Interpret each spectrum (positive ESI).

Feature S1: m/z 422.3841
LARGE (over 10%) | 85.101 [C6H13+] / 89.060 / 133.086 / 195.122 [C8H19O5+] / 405.356 [C23H49O5+ (NH3 lost)]
SMALL (up to 10%) | 95.086 [C7H11+] / 97.101 [C7H13+] / 151.096 [C6H15O4+] / 334.807 / 405.822
-> [M+NH4]+ of C23H48O5; a weak lead is 2-[2-[2-(2-pentadecoxyethoxy)ethoxy]ethoxy]ethanol, CCCCCCCCCCCCCCCOCCOCCOCCOCCO or something close to it. Estimated probability 0.69. Observed at 459 s.
Possible structures for C23H48O5 [M+NH4]+ (probability): 2-[2-[2-(2-pentadecoxyethoxy)ethoxy]ethoxy]ethanol, CCCCCCCCCCCCCCCOCCOCCOCCOCCO 0.69; other 0.31

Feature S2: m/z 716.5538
LARGE (over 10%) | 85.101 [C6H13+] / 89.060 [C4H9O2+] / 133.086 [C6H13O3+] / 177.112 [C8H17O4+]
SMALL (up to 10%) | 83.086 [C6H11+] / 87.044 [C4H7O2+] / 97.101 / 111.117 / 117.091 [C6H13O2+] / 131.070 / 276.246 / 282.311 / 285.278 [C18H37O2+] / 329.303 / 503.308 / 699.520 / 716.552 [C36H78NO12+ precursor]
-> [M+NH4]+ of C36H74O12; a weak lead is CCCCCCCCCCCCCCOCCOCCOCCOCCOCCOCCOCCOCCOCCOCCOCCO or something close to it. Estimated probability 0.69. Observed at 429 s.
Possible structures for C36H74O12 [M+NH4]+ (probability): CCCCCCCCCCCCCCOCCOCCOCCOCCOCCOCCOCCOCCOCCOCCOCCO 0.69; other 0.31

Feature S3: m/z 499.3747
LARGE (over 10%) | 81.070 [C6H9+] / 95.085 [C7H11+] / 355.284 [C21H39O4+] / 499.376 [C30H52NaO4+ precursor]
SMALL (up to 10%) | 95.049 [C6H7O+] / 97.101 [C7H13+] / 105.070 [C8H9+] / 107.085 [C8H11+] / 109.101 [C8H13+] / 111.080 [C7H11O+] / 119.891 / 121.101 [C9H13+] / 123.081 [C8H11O+] / 123.117 [C9H15+] / 145.957 / 197.212 / 328.842 / 441.331
-> Ion formula probably C30H52NaO4+. This scan alone may not settle the call. Estimated probability 0.69. Observed at 432 s.

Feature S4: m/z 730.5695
LARGE (over 10%) | 85.101 [C6H13+] / 89.060 [C4H9O2+] / 97.101 [C7H13+] / 133.086 [C6H13O3+]
SMALL (up to 10%) | 83.085 [C6H11+] / 87.044 [C4H7O2+] / 99.117 [C7H15+] / 117.091 [C6H13O2+] / 125.096 / 177.077 / 177.110 / 227.127 [C12H19O4+] / 276.185 / 299.297 / 343.316 / 356.782 / 371.068 / 616.369
-> [M+NH4]+ of C37H76O12; a weak lead is CCCCCCCCCCCCCCCOCCOCCOCCOCCOCCOCCOCCOCCOCCOCCOCCO or something close to it. Estimated probability 0.52. Observed at 448 s.
Possible structures for C37H76O12 [M+NH4]+ (probability): CCCCCCCCCCCCCCCOCCOCCOCCOCCOCCOCCOCCOCCOCCOCCOCCO 0.41; other 0.59

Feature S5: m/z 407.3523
LARGE (over 10%) | 79.054 [C6H7+] / 81.070 [C6H9+] / 91.054 [C7H7+] / 93.070 [C7H9+] / 95.049 [C6H7O+] / 95.085 [C7H11+] / 99.080 [C6H11O+] / 107.085 [C8H11+] / 109.101 [C8H13+] / 121.101 [C9H13+] / 133.101 [C10H13+] / 135.117 [C10H15+] / 151.111 [C10H15O+] / 165.127 [C11H17O+] / 277.216 [C18H29O2+] / 295.226 [C18H31O3+]
SMALL (up to 10%) | 97.101 [C7H13+] / 137.095 [C9H13O+]
-> Ion formula probably C26H47O3+. Estimated probability 0.56. Observed at 460 s.
Possible structures for C26H46O3 [M+H]+ (probability): 2-ethylhexyl 9-(5-pentylfuran-2-yl)nonanoate, CCCCCc1ccc(CCCCCCCCC(=O)OCC(CC)CCCC)o1 0.10; 2-ethylhexyl 8-(5-hexylfuran-2-yl)octanoate, CCCCCCc1ccc(CCCCCCCC(=O)OCC(CC)CCCC)o1 0.07; other 0.83

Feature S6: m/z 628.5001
LARGE (over 10%) | 85.101 [C6H13+] / 89.060 [C4H9O2+] / 133.086 [C6H13O3+] / 177.112 [C8H17O4+]
SMALL (up to 10%) | 83.086 [C6H11+] / 87.044 [C4H7O2+] / 97.101 [C7H13+] / 111.117 / 117.091 [C6H13O2+] / 221.138 / 285.279 / 415.254 / 611.472 [C32H67O10+ (NH3 lost)] / 628.499 [C32H70NO10+ precursor]
-> [M+NH4]+ of C32H66O10; a weak lead is CCCCCCCCCCCCCCOCCOCCOCCOCCOCCOCCOCCOCCOCCO or something close to it. Estimated probability 0.52. Observed at 432 s.

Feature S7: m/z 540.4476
LARGE (over 10%) | 85.101 [C6H13+] / 89.060 / 133.086 / 177.112 / 327.200 [C14H31O8+] / 523.418 [C28H59O8+ (NH3 lost)]
SMALL (up to 10%) | 83.085 [C6H11+] / 87.044 [C4H7O2+] / 93.070 / 97.101 [C7H13+] / 111.117 / 117.091 [C6H13O2+] / 221.138 / 239.149 / 241.251 / 283.175 / 285.278 [C18H37O2+] / 329.303
-> [M+NH4]+ of C28H58O8; a weak lead is CCCCCCCCCCCCCCOCCOCCOCCOCCOCCOCCOCCO or something close to it. Estimated probability 0.52. Observed at 434 s.
Possible structures for C28H58O8 [M+NH4]+ (probability): CCCCCCCCCCCCCCOCCOCCOCCOCCOCCOCCOCCO 0.52; other 0.48

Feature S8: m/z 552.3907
LARGE (over 10%) | 81.070 [C6H9+] / 83.086 [C6H11+] / 93.070 [C7H9+] / 95.085 [C7H11+] / 97.101 [C7H13+] / 109.101 [C8H13+] / 121.101 [C9H13+] / 123.116 [C9H15+] / 133.101 [C10H13+] / 135.116 [C10H15+] / 147.116 [C11H15+] / 161.132 [C12H17+] / 175.148 [C13H19+] / 245.226 [C18H29+] / 263.236 [C18H31O+] / 369.209 / 387.220 / 405.231
-> Ion formula probably C31H54NO7+. This spectrum alone may not be enough to confirm it. Estimated probability 0.62. Observed at 462 s.

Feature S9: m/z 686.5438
LARGE (over 10%) | 85.101 [C6H13+] / 89.060 [C4H9O2+] / 133.086 [C6H13O3+]
SMALL (up to 10%) | 75.896 / 83.085 [C6H11+] / 87.044 [C4H7O2+] / 96.044 / 97.101 [C7H13+] / 117.091 [C6H13O2+] / 151.808 / 159.943 / 170.824 / 177.112 [C8H17O4+] / 192.861 / 299.294 / 603.931 / 669.513 [C35H73O11+ (NH3 lost)] / 686.535 [C35H76NO11+ precursor]
-> [M+NH4]+ of C35H72O11; a weak lead is CCCCCCCCCCCCCCCOCCOCCOCCOCCOCCOCCOCCOCCOCCOCCO or something close to it. Class: Organooxygen compounds. Estimated probability 0.62. Observed at 449 s.
Possible structures for C35H72O11 [M+NH4]+ (probability): CCCCCCCCCCCCCCCOCCOCCOCCOCCOCCOCCOCCOCCOCCOCCO 0.62; other 0.38

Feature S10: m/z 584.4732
LARGE (over 10%) | 85.101 [C6H13+] / 89.060 [C4H9O2+] / 133.086 [C6H13O3+] / 177.112 [C8H17O4+] / 567.445 [C30H63O9+ (NH3 lost)]
SMALL (up to 10%) | 83.085 / 87.044 [C4H7O2+] / 97.101 [C7H13+] / 111.117 / 117.091 [C6H13O2+] / 285.278 / 329.305 / 371.228 [C16H35O9+]
-> [M+NH4]+ of C30H62O9; a weak lead is CCCCCCCCCCCCCCOCCOCCOCCOCCOCCOCCOCCOCCO or something close to it. Estimated probability 0.65. Observed at 433 s.
Possible structures for C30H62O9 [M+NH4]+ (probability): CCCCCCCCCCCCCCOCCOCCOCCOCCOCCOCCOCCOCCO 0.65; other 0.35

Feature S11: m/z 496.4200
LARGE (over 10%) | 85.101 [C6H13+] / 89.060 / 133.086 / 177.112 / 479.394 [C26H55O7+ (NH3 lost)]
SMALL (up to 10%) | 83.086 / 87.044 / 97.101 / 111.117 / 195.122 / 239.148 / 283.174 [C12H27O7+] / 285.279 / 329.305
-> [M+NH4]+ of C26H54O7; a weak lead is 3,6,9,12,15,18-Hexaoxadotriacontan-1-ol, CCCCCCCCCCCCCCOCCOCCOCCOCCOCCOCCO or something close to it. Class: Organooxygen compounds. Estimated probability 0.59. Observed at 437 s.
Possible structures for C26H54O7 [M+NH4]+ (probability): 3,6,9,12,15,18-Hexaoxadotriacontan-1-ol, CCCCCCCCCCCCCCOCCOCCOCCOCCOCCOCCO 0.59; other 0.41

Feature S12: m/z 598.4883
LARGE (over 10%) | 85.101 [C6H13+] / 89.060 / 133.086 / 177.112
SMALL (up to 10%) | 83.085 [C6H11+] / 87.044 [C4H7O2+] / 97.101 [C7H13+] / 99.117 / 107.070 / 111.117 / 117.091 [C6H13O2+] / 131.070 / 221.138 / 299.294 / 343.319 / 371.227 [C16H35O9+] / 581.462 [C31H65O9+ (NH3 lost)]
-> [M+NH4]+ of C31H64O9; a weak lead is CCCCCCCCCCCCCCCOCCOCCOCCOCCOCCOCCOCCOCCO or something close to it. Class: Organooxygen compounds. Estimated probability 0.68. Observed at 453 s.
Possible structures for C31H64O9 [M+NH4]+ (probability): CCCCCCCCCCCCCCCOCCOCCOCCOCCOCCOCCOCCOCCO 0.68; other 0.32

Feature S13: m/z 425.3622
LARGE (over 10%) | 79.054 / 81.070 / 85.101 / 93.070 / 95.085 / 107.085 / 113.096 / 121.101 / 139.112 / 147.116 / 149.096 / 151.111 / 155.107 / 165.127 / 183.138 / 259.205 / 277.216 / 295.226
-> Ranked ion formulas (unconfirmed): C26H49O4+, score 0.71. The first would be C26H48O4 as [M+H]+. If C26H49O4+: main product ions: 295.226 C18H31O3+, 183.138 C11H19O2+, 165.127 C11H17O+, 155.107 C9H15O2+, 151.111 C10H15O+, 149.096 C10H13O+, 147.116 C11H15+, 139.112 C9H15O+, 121.101 C9H13+, 113.096 C7H13O+, 107.085 C8H11+, 95.085 C7H11+, 93.070 C7H9+, 85.101 C6H13+, 81.070 C6H9+, 79.054 C6H7+. Observed at 461 s.

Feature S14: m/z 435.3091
LARGE (over 10%) | 83.086 [C6H11+] / 85.101 [C6H13+] / 149.023 [C8H5O3+]
SMALL (up to 10%) | 81.070 / 95.085 [C7H11+] / 97.101 / 109.101 [C8H13+] / 125.133 [C9H17+] / 173.132 / 193.869
-> Ion formula probably C26H43O5+. Another ion of the same compound would help confirm this. Estimated probability 0.58. Observed at 446 s.

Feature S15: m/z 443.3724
LARGE (over 10%) | 81.070 / 85.101 / 93.070 / 95.085 / 105.070 / 107.085 / 113.096 / 121.101 / 139.111 / 147.116 / 165.127 / 185.118 / 259.205 / 277.216 / 295.226
SMALL (up to 10%) | 109.101 / 119.085 / 149.096
-> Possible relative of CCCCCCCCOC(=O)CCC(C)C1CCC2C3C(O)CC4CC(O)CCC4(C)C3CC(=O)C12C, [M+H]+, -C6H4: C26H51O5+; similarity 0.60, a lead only. Ranked ion formulas (unconfirmed): C26H51O5+, score 0.36. Low-mass fragments fit 165.127 C11H17O+, 149.096 C10H13O+, 147.116 C11H15+, 121.101 C9H13+, 119.085 C9H11+, 113.096 C7H13O+, 109.101 C8H13+, 107.085 C8H11+, 105.070 C8H9+, 95.085 C7H11+, 93.070 C7H9+, 85.101 C6H13+, 81.070 C6H9+. Observed at 451 s.

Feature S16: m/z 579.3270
LARGE (over 10%) | 152.994 [C3H6O5P+] / 162.979 [C4H4O5P+] / 180.989 [C4H6O6P+] / 216.989 [C7H6O6P+] / 219.005 [C7H8O6P+] / 235.000 [C7H8O7P+] / 244.984 [C8H6O7P+] / 262.995 [C8H8O8P+] / 319.057
SMALL (up to 10%) | 134.984 / 145.005 [C5H6O3P+] / 188.994 [C6H6O5P+] / 191.010 [C6H8O5P+] / 207.005 [C6H8O6P+] / 237.052 [C8H14O6P+] / 291.062 [C11H16O7P+] / 375.120 / 449.192 [C20H34O9P+]
-> Ion formula probably C28H52O10P+. Estimated probability 0.67. Observed at 444 s.

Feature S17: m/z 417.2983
LARGE (over 10%) | 83.086 [C6H11+] / 85.101 [C6H13+] / 149.023 [C8H5O3+]
SMALL (up to 10%) | 167.033
-> Likely formula C26H40O4 ([M+H]+, ion C26H41O4+). Estimated probability 0.78. Observed at 446 s.
Possible structures for C26H40O4 [M+H]+ (probability): CCCCCC=CCCOC(=O)c1ccccc1C(=O)OCCCCCCCCC (in silico) 0.13; other 0.87

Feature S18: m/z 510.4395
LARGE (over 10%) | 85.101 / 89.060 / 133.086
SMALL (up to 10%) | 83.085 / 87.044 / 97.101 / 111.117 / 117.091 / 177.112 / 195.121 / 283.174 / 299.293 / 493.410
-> Low-mass fragments fit 133.086 C6H13O3+, 89.060 C4H9O2+, 85.101 C6H13+, 83.085 C6H11+. Observed at 456 s.

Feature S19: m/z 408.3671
LARGE (over 10%) | 85.101 [C6H13+] / 89.060 / 133.086 / 195.122 [C8H19O5+] / 391.342 [C22H47O5+ (NH3 lost)]
SMALL (up to 10%) | 83.085 [C6H11+] / 97.101 [C7H13+] / 107.070 [C4H11O3+] / 111.117 / 117.091 [C6H13O2+] / 147.116 / 151.097 [C6H15O4+] / 177.112 / 252.833 / 278.220 / 296.229 / 342.906 / 347.175
-> [M+NH4]+ of C22H46O5; a weak lead is 2-[2-[2-(2-tetradecoxyethoxy)ethoxy]ethoxy]ethanol, CCCCCCCCCCCCCCOCCOCCOCCOCCO or something close to it. Class: Organooxygen compounds. Estimated probability 0.67. Observed at 439 s.
Possible structures for C22H46O5 [M+NH4]+ (probability): 2-[2-[2-(2-tetradecoxyethoxy)ethoxy]ethoxy]ethanol, CCCCCCCCCCCCCCOCCOCCOCCOCCO 0.67; other 0.33

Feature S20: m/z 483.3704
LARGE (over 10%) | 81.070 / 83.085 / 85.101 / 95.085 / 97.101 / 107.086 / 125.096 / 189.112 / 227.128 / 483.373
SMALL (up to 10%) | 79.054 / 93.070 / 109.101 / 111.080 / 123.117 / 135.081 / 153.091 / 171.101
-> Low-mass fragments fit 153.091 C9H13O2+, 135.081 C9H11O+, 125.096 C8H13O+, 123.117 C9H15+, 111.080 C7H11O+, 109.101 C8H13+, 107.086 C8H11+, 97.101 C7H13+, 95.085 C7H11+, 93.070 C7H9+, 85.101 C6H13+, 83.085 C6H11+, 81.070 C6H9+, 79.054 C6H7+. Observed at 462 s.

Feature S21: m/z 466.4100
LARGE (over 10%) | 85.101 [C6H13+] / 89.060 / 133.086 / 177.112 / 239.148 [C10H23O6+] / 449.382 [C25H53O6+ (NH3 lost)]
SMALL (up to 10%) | 83.085 / 95.085 / 97.101 / 107.070 / 117.091 / 151.096 / 301.946 / 343.321 / 358.116
-> [M+NH4]+ of C25H52O6; a weak lead is CCCCCCCCCCCCCCCOCCOCCOCCOCCOCCO or something close to it. Estimated probability 0.53. Observed at 457 s.
Possible structures for C25H52O6 [M+NH4]+ (probability): CCCCCCCCCCCCCCCOCCOCCOCCOCCOCCO 0.53; other 0.47

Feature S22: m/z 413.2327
LARGE (over 10%) | 188.982 [C4H6NaO5S+] / 242.094 / 301.107 [C12H22NaO5S+] / 413.231 [C20H38NaO5S+ precursor]
SMALL (up to 10%) | 81.070 [C6H9+] / 83.085 [C6H11+] / 84.893 / 93.070 [C7H9+] / 95.085 [C7H11+] / 97.102 [C7H13+] / 107.086 [C8H11+] / 109.101 [C8H13+] / 129.969 / 147.115 / 148.097 / 159.117 [C12H15+] / 173.132 [C13H17+] / 378.772
-> Likely formula C20H38O5S ([M+Na]+, ion C20H38NaO5S+). Estimated probability 0.71. Observed at 426 s.
Possible structures for C20H38O5S [M+Na]+ (probability): CCCCC(CC)COC(=O)CS(=O)CC(=O)OCC(CC)CCCC (in silico) 0.11; other 0.89

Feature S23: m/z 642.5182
LARGE (over 10%) | 85.101 [C6H13+] / 89.060 [C4H9O2+] / 133.086 [C6H13O3+] / 177.111 [C8H17O4+]
SMALL (up to 10%) | 83.085 / 87.044 [C4H7O2+] / 97.101 / 107.085 / 111.117 / 117.091 / 299.295 / 343.316 / 367.977 / 415.253 [C18H39O10+] / 496.682 / 531.738 / 536.680 / 625.491
-> [M+NH4]+ of C33H68O10; a weak lead is CCCCCCCCCCCCCCCOCCOCCOCCOCCOCCOCCOCCOCCOCCO or something close to it. Estimated probability 0.50. Observed at 450 s.
Possible structures for C33H68O10 [M+NH4]+ (probability): CCCCCCCCCCCCCCCOCCOCCOCCOCCOCCOCCOCCOCCOCCO 0.50; other 0.50

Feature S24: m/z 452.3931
LARGE (over 10%) | 85.101 [C6H13+] / 89.060 / 133.086 / 239.148 [C10H23O6+] / 435.368 [C24H51O6+ (NH3 lost)]
SMALL (up to 10%) | 83.085 / 87.044 / 107.070 / 125.132 / 151.096 / 177.112 / 195.121 / 285.279
-> [M+NH4]+ of C24H50O6; probably CCCCCCCCCCCCCCOCCOCCOCCOCCOCCO or a near isomer. Estimated probability 0.73. Observed at 437 s.
Possible structures for C24H50O6 [M+NH4]+ (probability): CCCCCCCCCCCCCCOCCOCCOCCOCCOCCO 0.73; other 0.27

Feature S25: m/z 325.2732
LARGE (over 10%) | 79.054 [C6H7+] / 81.070 [C6H9+] / 83.085 [C6H11+] / 93.070 [C7H9+] / 95.085 [C7H11+] / 97.101 [C7H13+] / 107.085 [C8H11+] / 109.101 [C8H13+] / 121.101 [C9H13+] / 123.117 [C9H15+] / 125.096 [C8H13O+] / 127.111 [C8H15O+] / 135.117 [C10H15+] / 137.132 [C10H17+] / 149.132 [C11H17+] / 169.122 [C10H17O2+] / 261.222 [C18H29O+ (C2H8O2 lost)] / 279.232 [C18H31O2+ (C2H6O lost)]
-> Likely formula C20H36O3 ([M+H]+, ion C20H37O3+). Class: Fatty Acyls. Estimated probability 0.88. Observed at 448 s.

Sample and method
Organism listed for the study: Homo sapiens
Instrument: Q Exactive
Study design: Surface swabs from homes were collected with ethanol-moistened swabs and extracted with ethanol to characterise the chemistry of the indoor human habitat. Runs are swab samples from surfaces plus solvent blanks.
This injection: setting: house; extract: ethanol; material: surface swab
Study: Homechem LCMS data
Keywords: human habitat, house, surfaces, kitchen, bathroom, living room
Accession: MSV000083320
